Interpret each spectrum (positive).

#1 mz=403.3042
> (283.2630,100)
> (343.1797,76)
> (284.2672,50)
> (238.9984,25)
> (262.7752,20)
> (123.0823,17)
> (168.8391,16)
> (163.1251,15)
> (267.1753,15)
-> Ion formula probably C22H43O6+. A better scan would help confirm this. Retention time: 22.2 min.

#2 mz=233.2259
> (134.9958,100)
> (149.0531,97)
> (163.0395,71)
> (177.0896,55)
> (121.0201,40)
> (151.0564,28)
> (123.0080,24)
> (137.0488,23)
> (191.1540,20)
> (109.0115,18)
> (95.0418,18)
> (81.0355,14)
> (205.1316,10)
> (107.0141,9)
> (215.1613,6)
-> Ion formula C17H29+; adduct and structure open. A better scan would help confirm this. Much of the strong signal is not assigned to this ion. Retention time: 22.4 min.

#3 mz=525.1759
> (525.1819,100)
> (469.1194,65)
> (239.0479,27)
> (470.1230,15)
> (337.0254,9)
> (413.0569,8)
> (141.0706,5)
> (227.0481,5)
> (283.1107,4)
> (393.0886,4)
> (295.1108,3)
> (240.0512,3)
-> Ion formula probably C25H35O8P2+. A better scan would help confirm this. Confidence 0.67. Retention time: 23.3 min.
Fragment ions: 525.1819: C25H35O8P2+ precursor; 469.1194: C21H27O8P2+ (loss of C4H8); 413.0569: C17H19O8P2+; 337.0254: C11H15O8P2+; 283.1107: C14H20O4P+; 239.0479: C11H12O4P+; 227.0481: C10H12O4P+; 141.0706: C11H9+
Candidates for C25H34O8P2 [M+H]+, with the chance of each: CC(C)(C)c1ccc(OP2(=O)OCC3(CO2)COP(=O)(Oc2ccc(C(C)(C)C)cc2)OC3)cc1 (in silico) (8%); CC(C)(C)c1ccccc1OP1(=O)OCC2(CO1)COP(=O)(Oc1ccccc1C(C)(C)C)OC2 (in silico) (3%); none of these (89%)

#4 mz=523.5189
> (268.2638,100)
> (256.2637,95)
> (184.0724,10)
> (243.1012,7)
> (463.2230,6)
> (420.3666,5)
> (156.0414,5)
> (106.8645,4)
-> Likely formula C33H66N2O2 ([M+H]+, ion C33H67N2O2+). Likely class: Fatty Acyls. Confidence 0.83. Retention time: 24.0 min.
Fragment ions: 268.2638: C17H34NO+; 256.2637: C16H34NO+
Candidates for C33H66N2O2 [M+H]+, with the chance of each: N-[(hexadecanoylamino)methyl]hexadecanamide, CCCCCCCCCCCCCCCC(=O)NCNC(=O)CCCCCCCCCCCCCCC (48%); none of these (52%)

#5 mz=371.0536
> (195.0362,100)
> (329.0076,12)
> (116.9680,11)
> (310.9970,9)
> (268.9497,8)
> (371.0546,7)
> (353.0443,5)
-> Likely metal adduct ion. Confidence 0.78. Retention time: 24.1 min.

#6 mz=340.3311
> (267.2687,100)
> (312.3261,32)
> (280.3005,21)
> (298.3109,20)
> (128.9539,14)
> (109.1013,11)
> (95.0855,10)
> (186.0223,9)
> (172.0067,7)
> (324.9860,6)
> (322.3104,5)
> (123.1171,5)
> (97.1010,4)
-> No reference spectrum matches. Ranked ion formulas (unconfirmed): C20H42N3O+, score 0.47. Low-mass fragments fit 109.1013 C8H13+, 95.0855 C7H11+. Retention time: 24.6 min.

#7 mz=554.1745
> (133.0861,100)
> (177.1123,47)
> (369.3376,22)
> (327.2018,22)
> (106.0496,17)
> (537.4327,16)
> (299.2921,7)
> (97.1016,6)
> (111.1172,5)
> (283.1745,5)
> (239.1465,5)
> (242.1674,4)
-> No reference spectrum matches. No confident formula. Low-mass fragments fit 133.0861 C6H13O3+, 111.1172 C8H15+, 106.0496 C3H8NO3+, 97.1016 C7H13+. Retention time: 25.2 min.

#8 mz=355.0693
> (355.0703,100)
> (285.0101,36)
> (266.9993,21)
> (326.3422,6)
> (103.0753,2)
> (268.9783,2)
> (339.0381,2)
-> Likely siloxane background ion. Confidence 0.95. Retention time: 25.2 min.

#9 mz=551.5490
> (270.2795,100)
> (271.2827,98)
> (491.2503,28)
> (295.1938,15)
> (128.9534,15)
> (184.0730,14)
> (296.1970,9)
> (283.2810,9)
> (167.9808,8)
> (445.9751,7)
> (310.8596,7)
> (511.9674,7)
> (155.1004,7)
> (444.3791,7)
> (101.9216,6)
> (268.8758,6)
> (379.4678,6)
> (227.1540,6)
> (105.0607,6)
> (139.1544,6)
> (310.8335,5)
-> Ion formula C35H71N2O2+; adduct and structure open. A better scan would help confirm this. Much of the strong signal is not assigned to this ion. Retention time: 25.3 min.

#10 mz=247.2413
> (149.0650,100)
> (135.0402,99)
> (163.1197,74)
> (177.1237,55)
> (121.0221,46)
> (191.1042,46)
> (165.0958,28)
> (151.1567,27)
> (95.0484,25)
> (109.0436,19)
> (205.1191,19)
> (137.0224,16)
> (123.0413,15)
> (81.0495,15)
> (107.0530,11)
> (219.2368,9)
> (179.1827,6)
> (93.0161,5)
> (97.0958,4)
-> Ion formula C18H31+; adduct and structure open. A better scan would help confirm this. Much of the strong signal is not assigned to this ion. Retention time: 25.4 min.

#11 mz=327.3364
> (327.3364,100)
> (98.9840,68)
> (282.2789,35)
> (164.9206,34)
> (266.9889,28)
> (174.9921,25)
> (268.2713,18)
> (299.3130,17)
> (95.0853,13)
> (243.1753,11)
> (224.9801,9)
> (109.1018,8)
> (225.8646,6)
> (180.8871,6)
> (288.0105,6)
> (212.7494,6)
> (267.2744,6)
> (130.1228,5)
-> Ion formula C20H43N2O+; adduct and structure open. A better scan would help confirm this. Retention time: 25.5 min.

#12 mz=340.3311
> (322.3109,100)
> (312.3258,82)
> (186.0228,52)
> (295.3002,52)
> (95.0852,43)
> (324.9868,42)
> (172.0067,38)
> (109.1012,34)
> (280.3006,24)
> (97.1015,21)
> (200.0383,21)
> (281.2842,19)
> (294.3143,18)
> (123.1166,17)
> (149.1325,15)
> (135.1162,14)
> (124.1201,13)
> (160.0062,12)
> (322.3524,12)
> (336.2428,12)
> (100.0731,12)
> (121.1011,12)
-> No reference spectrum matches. No confident formula. Low-mass fragments fit 123.1166 C9H15+, 121.1011 C9H13+, 109.1012 C8H13+, 97.1015 C7H13+, 95.0852 C7H11+. Retention time: 25.6 min.

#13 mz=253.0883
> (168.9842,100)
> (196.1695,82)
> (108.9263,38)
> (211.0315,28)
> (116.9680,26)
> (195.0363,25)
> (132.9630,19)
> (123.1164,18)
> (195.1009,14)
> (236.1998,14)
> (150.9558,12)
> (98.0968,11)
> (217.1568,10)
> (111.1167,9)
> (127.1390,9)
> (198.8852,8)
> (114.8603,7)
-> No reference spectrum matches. No confident formula. Low-mass fragments fit 123.1164 C9H15+, 111.1167 C8H15+. Retention time: 25.6 min.

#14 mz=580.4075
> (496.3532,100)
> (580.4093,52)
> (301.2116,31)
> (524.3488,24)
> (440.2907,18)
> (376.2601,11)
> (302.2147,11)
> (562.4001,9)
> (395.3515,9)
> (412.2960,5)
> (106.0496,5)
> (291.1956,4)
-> Ion formula probably C35H54N3O4+. Confidence 0.61. Retention time: 25.7 min.
Fragment ions: 580.4093: C35H54N3O4+ precursor; 562.4001: C35H52N3O3+ (loss of H2O); 524.3488: C31H46N3O4+ (loss of C4H8); 496.3532: C30H46N3O3+ (loss of C5H8O); 440.2907: C26H38N3O3+; 412.2960: C25H38N3O2+; 395.3515: C25H47O3+; 376.2601: C21H34N3O3+; 301.2116: C15H29N2O4+; 291.1956: C18H27O3+; 106.0496: C3H8NO3+

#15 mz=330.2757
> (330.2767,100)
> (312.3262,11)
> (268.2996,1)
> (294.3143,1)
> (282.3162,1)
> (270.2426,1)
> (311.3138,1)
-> Ion formula C20H37NNaO+; adduct and structure open. This ion alone may not settle the call. Retention time: 26.0 min.

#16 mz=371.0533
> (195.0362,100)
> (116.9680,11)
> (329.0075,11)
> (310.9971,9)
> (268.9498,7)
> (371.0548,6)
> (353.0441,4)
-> Likely metal adduct ion. Confidence 0.78. Retention time: 26.3 min.

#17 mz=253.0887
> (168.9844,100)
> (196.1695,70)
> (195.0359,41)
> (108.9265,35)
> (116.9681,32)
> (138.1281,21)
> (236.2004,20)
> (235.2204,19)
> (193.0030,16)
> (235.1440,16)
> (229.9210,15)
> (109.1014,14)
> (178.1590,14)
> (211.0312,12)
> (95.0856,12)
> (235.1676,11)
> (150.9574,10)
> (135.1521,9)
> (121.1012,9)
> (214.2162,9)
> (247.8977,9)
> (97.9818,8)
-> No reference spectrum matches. No confident formula. Low-mass fragments fit 121.1012 C9H13+, 109.1014 C8H13+, 95.0856 C7H11+. Retention time: 26.7 min.

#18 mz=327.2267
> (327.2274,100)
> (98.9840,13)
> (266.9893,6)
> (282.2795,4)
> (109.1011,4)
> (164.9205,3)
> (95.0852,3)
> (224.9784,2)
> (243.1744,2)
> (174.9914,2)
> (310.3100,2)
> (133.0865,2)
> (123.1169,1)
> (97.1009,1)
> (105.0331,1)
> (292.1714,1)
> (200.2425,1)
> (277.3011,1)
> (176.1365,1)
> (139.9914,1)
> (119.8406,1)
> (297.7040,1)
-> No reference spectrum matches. No confident formula. Low-mass fragments fit 133.0865 C6H13O3+, 123.1169 C9H15+, 109.1011 C8H13+, 97.1009 C7H13+, 95.0852 C7H11+. Retention time: 26.7 min.

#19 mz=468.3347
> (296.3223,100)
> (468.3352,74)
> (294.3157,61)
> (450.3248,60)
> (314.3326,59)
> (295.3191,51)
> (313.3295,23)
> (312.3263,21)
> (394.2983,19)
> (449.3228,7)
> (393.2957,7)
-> Ion formula probably C23H49NO6P+. What was isolated is the M+2 isotope of that ion. Retention time: 26.8 min.

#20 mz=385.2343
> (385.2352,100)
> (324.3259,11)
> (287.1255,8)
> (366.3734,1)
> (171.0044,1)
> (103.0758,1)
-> Ion formula C22H34NaO4+; adduct and structure open. Retention time: 26.9 min.

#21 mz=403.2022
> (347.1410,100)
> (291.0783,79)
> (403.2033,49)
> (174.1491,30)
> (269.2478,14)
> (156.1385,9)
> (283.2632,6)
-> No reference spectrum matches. No confident formula. Mass differences fit C4H8 to 347.1410. Low-mass fragments fit 174.1491 C9H20NO2+, 156.1385 C9H18NO+. Retention time: 27.0 min.

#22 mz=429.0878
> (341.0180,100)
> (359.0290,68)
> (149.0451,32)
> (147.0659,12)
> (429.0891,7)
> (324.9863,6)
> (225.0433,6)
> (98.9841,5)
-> Likely siloxane background ion. Confidence 0.95. Retention time: 27.2 min.

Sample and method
Source: Homo sapiens
Instrument: LTQ Orbitrap Velos
Study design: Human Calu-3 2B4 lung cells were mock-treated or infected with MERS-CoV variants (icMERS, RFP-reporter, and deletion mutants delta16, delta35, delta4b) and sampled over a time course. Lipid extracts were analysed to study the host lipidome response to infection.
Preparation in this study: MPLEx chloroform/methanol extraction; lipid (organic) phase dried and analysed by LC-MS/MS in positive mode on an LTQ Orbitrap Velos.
Material: Calu-3 2B4 cells
Time: 7 hours
Treatment: MERS-CoV delta16 mutant infection
Method: lipidomics, positive mode
Dataset: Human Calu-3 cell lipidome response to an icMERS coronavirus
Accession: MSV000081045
